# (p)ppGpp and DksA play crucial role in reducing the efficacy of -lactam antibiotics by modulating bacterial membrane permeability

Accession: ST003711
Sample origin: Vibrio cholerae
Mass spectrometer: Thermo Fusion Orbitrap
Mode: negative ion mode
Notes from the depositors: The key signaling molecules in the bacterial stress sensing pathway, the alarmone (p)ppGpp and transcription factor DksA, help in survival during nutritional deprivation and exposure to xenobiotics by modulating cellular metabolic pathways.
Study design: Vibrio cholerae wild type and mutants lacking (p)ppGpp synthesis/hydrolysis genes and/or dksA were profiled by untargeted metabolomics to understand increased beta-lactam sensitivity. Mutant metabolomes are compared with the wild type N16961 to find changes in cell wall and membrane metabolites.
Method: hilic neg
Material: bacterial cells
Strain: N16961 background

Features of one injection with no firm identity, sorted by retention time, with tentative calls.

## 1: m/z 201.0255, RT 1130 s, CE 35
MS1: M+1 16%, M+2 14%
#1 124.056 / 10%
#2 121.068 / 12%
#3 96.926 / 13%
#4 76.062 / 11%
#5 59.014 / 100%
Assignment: Neutral losses: SO3 to 121.068. No formula scored well. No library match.

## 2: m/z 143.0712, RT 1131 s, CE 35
#1 80.916 / 5%
#2 59.014 / 100% (C2H3O2- loss of C5H8O)
Assignment: Likely formula C7H12O3 ([M-H]-, ion C7H11O3-). Confidence 0.76. The spectrum may be mixed.

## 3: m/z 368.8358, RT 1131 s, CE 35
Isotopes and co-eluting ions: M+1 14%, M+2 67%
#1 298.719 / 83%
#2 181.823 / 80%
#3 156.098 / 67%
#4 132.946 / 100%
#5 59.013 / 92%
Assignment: Reads as inorganic or metal-containing ion. Confidence 0.65.
